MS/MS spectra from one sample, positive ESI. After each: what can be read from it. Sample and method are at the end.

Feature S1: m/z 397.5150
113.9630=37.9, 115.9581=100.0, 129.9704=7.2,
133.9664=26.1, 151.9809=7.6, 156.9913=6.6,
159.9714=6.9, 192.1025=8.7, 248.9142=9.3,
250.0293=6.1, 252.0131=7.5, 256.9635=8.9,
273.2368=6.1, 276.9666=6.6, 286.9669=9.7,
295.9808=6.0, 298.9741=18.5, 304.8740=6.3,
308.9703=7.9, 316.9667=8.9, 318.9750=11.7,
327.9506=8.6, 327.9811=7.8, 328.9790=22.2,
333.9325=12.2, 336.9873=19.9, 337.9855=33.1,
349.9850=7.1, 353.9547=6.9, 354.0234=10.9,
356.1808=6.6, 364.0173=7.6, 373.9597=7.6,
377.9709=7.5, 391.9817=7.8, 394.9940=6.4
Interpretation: Reads as inorganic or metal-containing ion. This scan alone may not settle the call. Elutes at 767 s.

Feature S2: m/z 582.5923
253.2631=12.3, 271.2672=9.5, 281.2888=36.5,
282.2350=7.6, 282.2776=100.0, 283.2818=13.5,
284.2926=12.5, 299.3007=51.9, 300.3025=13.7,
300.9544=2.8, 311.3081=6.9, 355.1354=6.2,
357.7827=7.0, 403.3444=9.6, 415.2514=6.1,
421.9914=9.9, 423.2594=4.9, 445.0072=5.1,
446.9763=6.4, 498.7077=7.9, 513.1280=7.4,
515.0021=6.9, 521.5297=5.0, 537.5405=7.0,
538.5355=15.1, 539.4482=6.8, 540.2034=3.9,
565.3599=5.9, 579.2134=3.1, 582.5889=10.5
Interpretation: Tentative composition C36H76N3O2+. This scan alone may not settle the call. Elutes at 628 s.

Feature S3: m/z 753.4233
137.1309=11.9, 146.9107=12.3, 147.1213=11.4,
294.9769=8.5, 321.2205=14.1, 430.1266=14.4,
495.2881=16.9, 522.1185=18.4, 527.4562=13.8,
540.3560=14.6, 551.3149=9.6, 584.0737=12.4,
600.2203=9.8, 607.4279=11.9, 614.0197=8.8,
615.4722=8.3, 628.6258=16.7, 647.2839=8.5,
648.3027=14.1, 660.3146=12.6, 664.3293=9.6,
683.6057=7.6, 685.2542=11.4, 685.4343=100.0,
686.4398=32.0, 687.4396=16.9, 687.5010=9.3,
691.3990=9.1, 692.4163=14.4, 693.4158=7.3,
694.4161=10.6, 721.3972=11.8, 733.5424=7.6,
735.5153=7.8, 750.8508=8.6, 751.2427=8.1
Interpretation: Precursor loses CH4O to 721.3972. Elutes at 623 s.

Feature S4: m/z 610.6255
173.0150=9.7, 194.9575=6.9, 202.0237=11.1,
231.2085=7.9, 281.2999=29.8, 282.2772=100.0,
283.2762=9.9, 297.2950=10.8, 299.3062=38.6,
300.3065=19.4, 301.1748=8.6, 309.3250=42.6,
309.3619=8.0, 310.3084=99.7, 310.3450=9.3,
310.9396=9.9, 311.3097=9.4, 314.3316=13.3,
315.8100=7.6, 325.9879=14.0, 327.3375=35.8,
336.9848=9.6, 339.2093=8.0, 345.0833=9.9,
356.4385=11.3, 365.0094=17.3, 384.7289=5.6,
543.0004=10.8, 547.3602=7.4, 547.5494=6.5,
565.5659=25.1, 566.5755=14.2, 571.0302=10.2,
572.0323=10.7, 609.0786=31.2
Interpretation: Precursor loses C2H7N to 565.5659. Formula candidates: C38H80N3O2+, score 0.16. Elutes at 689 s.

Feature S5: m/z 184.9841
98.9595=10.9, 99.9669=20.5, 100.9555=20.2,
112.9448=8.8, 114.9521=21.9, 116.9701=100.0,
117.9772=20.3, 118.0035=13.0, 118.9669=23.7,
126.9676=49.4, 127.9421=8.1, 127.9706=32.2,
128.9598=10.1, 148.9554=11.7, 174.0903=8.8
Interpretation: Reads as inorganic or metal-containing ion. Elutes at 715 s.

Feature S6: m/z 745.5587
184.8902=1.7, 201.1565=1.5, 201.9613=1.7,
251.7856=1.5, 269.9360=1.8, 286.9826=1.4,
290.9515=1.8, 334.9544=1.5, 337.0961=1.6,
339.1698=1.5, 347.1821=1.7 <C20H27O5+>, 447.0197=1.7,
477.3058=1.4, 503.2996=4.7 <C29H43O7+>, 504.3051=1.6,
521.3094=11.9 <C29H45O8+>, 522.3138=2.2, 523.3192=1.9,
550.9910=2.0, 589.4440=1.8 <C36H61O6+>, 630.6287=1.6,
633.4309=19.0 <C37H61O8+>, 634.4374=8.3, 634.5129=1.5,
635.4459=9.2 <C37H63O8+>, 636.4637=2.3, 641.3924=1.3,
659.2666=1.8, 660.9874=1.6, 664.4271=2.3,
680.5474=1.8, 704.9916=4.0, 709.1768=2.6,
743.3207=1.5, 743.5064=6.8, 745.5600=100.0 <C45H77O8+ precursor>
Interpretation: Tentative composition C45H77O8+. This scan alone may not settle the call. Elutes at 673 s.

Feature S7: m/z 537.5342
254.2383=2.1, 281.2966=10.0 <C18H37N2+>, 282.2776=100.0 <C18H36NO+>,
283.2805=14.6, 284.2849=2.4, 299.3031=10.3 <C18H39N2O+>,
300.3076=6.1
Interpretation: Tentatively N-[2-(hexadecanoylamino)ethyl]hexadecanamide, CCCCCCCCCCCCCCCC(=O)NCCNC(=O)CCCCCCCCCCCCCCC or a related isomer (C34H68N2O2, [M+H]+). Class: Fatty Acyls. This scan alone may not settle the call. Elutes at 626 s.
Ranked candidates for C34H68N2O2 [M+H]+: N-[2-(hexadecanoylamino)ethyl]hexadecanamide, CCCCCCCCCCCCCCCC(=O)NCCNC(=O)CCCCCCCCCCCCCCC 59%; none of these 41%

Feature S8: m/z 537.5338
107.9646=2.7, 187.0372=2.1, 243.1180=2.6,
271.2707=2.9, 273.7949=3.1, 281.2956=6.8 <C18H37N2+>,
282.2779=100.0 <C18H36NO+>, 283.2803=19.1, 284.2953=2.0,
289.8055=2.3, 299.2999=14.4, 300.3093=2.4,
310.3158=3.7, 318.7885=4.4, 321.0260=3.5,
453.7830=3.1
Interpretation: Tentatively N-[2-(hexadecanoylamino)ethyl]hexadecanamide, CCCCCCCCCCCCCCCC(=O)NCCNC(=O)CCCCCCCCCCCCCCC or a related isomer (C34H68N2O2, [M+H]+). This scan alone may not settle the call. Elutes at 625 s.
Ranked candidates for C34H68N2O2 [M+H]+: N-[2-(hexadecanoylamino)ethyl]hexadecanamide, CCCCCCCCCCCCCCCC(=O)NCCNC(=O)CCCCCCCCCCCCCCC 59%; none of these 41%

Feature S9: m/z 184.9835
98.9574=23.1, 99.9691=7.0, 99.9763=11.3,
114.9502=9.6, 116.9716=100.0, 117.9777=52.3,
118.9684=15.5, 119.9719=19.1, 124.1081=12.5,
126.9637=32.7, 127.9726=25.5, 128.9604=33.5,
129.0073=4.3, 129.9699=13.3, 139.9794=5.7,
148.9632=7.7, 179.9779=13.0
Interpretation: Reads as inorganic or metal-containing ion. Elutes at 712 s.

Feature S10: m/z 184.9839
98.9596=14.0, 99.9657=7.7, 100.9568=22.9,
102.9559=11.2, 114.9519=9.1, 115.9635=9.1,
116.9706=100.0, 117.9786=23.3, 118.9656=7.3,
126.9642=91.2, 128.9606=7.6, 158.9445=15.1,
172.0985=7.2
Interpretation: Reads as inorganic or metal-containing ion. Elutes at 687 s.

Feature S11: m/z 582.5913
115.9591=4.5, 140.9690=3.4, 167.0086=6.7,
186.8868=3.2, 194.0129=4.5, 212.9083=3.1,
213.1071=4.8, 280.2623=5.2 <C18H34NO+>, 281.2858=15.2,
282.2768=100.0 <C18H36NO+>, 282.8148=3.3, 283.2802=11.2,
283.3309=3.3, 286.2404=2.2, 297.7607=2.2,
299.2270=6.1, 299.2995=32.3, 300.2975=8.7,
300.3182=8.3, 302.0104=2.5, 310.3187=4.6 <C19H40N3+>,
311.1170=5.4, 363.1369=2.5, 421.1584=4.2,
537.5449=11.1, 538.5303=3.7, 540.4715=5.9,
541.4499=4.1, 553.3990=3.7, 559.3506=5.2,
565.0934=3.7
Interpretation: Likely formula C36H72N2O2 ([M+NH4]+, ion C36H76N3O2+). This scan alone may not settle the call. Elutes at 626 s.
Ranked candidates for C36H72N2O2 [M+NH4]+: N-[2-(hexadecanoylamino)ethyl]octadecanamide, CCCCCCCCCCCCCCCCCC(=O)NCCNC(=O)CCCCCCCCCCCCCCC 25%; none of these 75%

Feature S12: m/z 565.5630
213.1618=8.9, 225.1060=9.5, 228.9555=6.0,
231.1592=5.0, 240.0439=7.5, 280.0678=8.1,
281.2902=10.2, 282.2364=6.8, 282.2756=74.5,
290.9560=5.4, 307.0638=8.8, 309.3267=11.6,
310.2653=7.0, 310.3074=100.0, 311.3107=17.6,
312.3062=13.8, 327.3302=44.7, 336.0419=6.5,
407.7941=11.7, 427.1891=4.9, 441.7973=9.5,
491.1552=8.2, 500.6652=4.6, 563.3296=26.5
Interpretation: The ion is C36H73N2O2+. This scan alone may not settle the call. Some main peaks are unassigned, so the spectrum may be mixed. Elutes at 687 s.

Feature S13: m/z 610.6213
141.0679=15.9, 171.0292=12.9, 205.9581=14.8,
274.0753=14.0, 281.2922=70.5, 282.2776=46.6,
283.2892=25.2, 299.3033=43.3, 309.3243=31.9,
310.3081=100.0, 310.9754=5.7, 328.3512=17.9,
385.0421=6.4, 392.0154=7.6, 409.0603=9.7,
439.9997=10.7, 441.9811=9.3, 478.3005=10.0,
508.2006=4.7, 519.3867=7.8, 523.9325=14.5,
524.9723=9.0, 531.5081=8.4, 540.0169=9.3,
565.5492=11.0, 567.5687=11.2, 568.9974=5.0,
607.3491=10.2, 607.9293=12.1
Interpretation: Formula candidates: C38H80N3O2+, score 0.29. Elutes at 690 s.

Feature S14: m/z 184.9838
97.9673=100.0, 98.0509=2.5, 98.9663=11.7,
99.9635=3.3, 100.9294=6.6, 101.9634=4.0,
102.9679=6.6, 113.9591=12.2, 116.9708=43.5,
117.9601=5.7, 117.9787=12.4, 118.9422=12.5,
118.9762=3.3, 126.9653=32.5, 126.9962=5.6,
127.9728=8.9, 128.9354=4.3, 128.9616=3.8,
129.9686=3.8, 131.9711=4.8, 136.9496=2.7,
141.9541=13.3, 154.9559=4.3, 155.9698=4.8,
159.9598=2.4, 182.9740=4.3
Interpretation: Reads as inorganic or metal-containing ion. Elutes at 749 s.

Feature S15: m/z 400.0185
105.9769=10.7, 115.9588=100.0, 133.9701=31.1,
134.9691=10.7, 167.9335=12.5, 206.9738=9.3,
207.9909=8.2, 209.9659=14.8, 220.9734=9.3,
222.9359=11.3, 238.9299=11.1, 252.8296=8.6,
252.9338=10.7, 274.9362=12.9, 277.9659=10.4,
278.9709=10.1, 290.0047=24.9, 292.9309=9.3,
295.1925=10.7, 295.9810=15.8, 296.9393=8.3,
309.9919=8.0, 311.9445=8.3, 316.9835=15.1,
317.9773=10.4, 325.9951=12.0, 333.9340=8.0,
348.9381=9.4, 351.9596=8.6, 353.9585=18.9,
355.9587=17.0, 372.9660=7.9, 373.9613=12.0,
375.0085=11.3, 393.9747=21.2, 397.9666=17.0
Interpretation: Unassigned. Elutes at 786 s.

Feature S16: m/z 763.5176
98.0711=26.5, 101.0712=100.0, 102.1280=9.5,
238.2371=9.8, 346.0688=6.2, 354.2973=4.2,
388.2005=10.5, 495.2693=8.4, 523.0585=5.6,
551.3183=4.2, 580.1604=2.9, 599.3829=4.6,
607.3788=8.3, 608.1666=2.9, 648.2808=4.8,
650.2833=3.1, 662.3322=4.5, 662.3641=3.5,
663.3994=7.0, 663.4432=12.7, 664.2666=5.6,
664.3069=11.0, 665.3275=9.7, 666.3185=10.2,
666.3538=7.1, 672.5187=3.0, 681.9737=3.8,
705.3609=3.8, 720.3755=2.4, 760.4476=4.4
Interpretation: Fragments with one fitting formula: 102.1280 C6H16N+, 101.0712 C4H9N2O+. Elutes at 622 s.

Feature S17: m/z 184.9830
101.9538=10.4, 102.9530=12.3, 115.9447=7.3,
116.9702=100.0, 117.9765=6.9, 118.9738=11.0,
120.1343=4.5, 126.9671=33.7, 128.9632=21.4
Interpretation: Reads as inorganic or metal-containing ion. Elutes at 715 s.

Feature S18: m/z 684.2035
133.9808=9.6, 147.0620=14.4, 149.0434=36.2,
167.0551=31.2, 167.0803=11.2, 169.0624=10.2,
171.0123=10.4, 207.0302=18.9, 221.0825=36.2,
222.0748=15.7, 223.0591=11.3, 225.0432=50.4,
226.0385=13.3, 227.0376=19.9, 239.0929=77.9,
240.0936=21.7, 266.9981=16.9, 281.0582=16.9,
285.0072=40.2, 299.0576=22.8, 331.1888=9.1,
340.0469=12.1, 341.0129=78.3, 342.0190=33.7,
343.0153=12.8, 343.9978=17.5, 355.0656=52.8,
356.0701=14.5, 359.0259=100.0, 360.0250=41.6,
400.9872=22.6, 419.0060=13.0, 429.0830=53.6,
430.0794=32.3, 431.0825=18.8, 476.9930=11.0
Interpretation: Reads as siloxane background ion. Elutes at 647 s.

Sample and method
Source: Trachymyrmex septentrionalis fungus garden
Mass spectrometer: maXis
Method: C18 UHPLC, maXis Q-TOF ESI
Extract: DCM:MeOH 2:1
Material: fungus garden
Data set: 20180213 NSF FGA metadata MassIVE
